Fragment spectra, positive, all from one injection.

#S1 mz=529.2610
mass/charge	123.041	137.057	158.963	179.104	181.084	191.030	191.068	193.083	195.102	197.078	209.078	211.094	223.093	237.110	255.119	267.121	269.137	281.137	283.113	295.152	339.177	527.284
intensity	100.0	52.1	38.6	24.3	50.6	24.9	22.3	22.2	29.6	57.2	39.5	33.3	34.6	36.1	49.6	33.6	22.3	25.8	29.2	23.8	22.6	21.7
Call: Ranked ion formulas (unconfirmed): C24H42NaO11+ (95% of fragment height). Observed at 11.9 min.

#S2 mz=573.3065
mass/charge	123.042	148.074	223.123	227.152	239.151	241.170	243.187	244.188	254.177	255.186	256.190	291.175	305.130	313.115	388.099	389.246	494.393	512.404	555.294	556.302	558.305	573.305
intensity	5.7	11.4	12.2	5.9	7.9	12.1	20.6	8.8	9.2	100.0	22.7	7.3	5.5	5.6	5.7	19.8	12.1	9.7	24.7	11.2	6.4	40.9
annotation	-	-	-	-	C10H23O6+	-	-	-	-	-	-	C21H23O+	-	-	-	C20H38O5P+	-	-	C25H48O11P+	-	-	precursor
Call: Ion formula probably C25H50O12P+. This spectrum alone may not be enough to confirm it. Observed at 4.5 min.

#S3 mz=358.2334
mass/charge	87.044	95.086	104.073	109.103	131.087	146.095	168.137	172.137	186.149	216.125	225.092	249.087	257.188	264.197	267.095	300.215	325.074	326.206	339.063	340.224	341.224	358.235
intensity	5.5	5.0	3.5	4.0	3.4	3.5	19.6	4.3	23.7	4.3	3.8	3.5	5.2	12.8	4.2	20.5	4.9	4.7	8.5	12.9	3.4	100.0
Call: Precursor loses H2O to 340.224, CH4O to 326.206. Ranked ion formulas (unconfirmed): C17H32N3O5+ (68% of fragment height). The first would be C17H31N3O5 as [M+H]+. Under C17H32N3O5+: main product ions: 340.224 C17H30N3O4+, 326.206 C16H28N3O4+, 300.215 C16H30NO4+, 264.197 C16H26NO2+, 257.188 C13H25N2O3+, 216.125 C10H18NO4+, 186.149 C10H20NO2+, 168.137 C10H18NO+, 131.087 C10H11+, 95.086 C7H11+, 87.044 C4H7O2+. Observed at 3.7 min.

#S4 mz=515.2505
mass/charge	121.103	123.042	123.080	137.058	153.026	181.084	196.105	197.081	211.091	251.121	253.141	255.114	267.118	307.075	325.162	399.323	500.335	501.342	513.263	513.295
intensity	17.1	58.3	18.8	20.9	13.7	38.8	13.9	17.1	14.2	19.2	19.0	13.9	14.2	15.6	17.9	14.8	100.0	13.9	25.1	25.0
annotation	C9H13+	-	C8H11O+	-	-	C6H9N6O+	-	-	-	-	-	C15H15N2O2+	-	-	-	-	-	-	-	-
Call: Ion formula probably C21H35N6O9+. This spectrum alone may not be enough to confirm it. Observed at 5.1 min.

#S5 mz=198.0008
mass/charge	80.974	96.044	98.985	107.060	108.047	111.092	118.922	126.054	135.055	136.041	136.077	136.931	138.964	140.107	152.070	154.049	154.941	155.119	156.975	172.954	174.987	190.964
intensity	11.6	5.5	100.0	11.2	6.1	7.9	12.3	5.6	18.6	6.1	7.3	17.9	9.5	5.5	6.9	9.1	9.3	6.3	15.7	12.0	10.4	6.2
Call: Likely inorganic or metal-containing ion. A better scan would help confirm this. Observed at 0.2 min.

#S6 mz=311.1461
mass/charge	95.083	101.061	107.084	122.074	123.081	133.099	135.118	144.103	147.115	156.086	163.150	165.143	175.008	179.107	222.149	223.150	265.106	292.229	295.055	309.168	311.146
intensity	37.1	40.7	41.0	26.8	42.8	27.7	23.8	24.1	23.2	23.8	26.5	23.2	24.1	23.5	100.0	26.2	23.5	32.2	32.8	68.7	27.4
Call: Precursor loses C2H6O to 265.106. Low-mass fragments fit 144.103 C7H14NO2+, 135.118 C10H15+, 123.081 C8H11O+, 101.061 C5H9O2+. Observed at 3.3 min.

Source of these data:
Species: Ceratotherium simum simum
Mass spectrometer: maXis
Study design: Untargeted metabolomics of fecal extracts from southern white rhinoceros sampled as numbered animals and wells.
Extract: methanol
Material: feces
Method: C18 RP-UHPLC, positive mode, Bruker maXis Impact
Data set: SD Zoo - TheWilds - Maxis
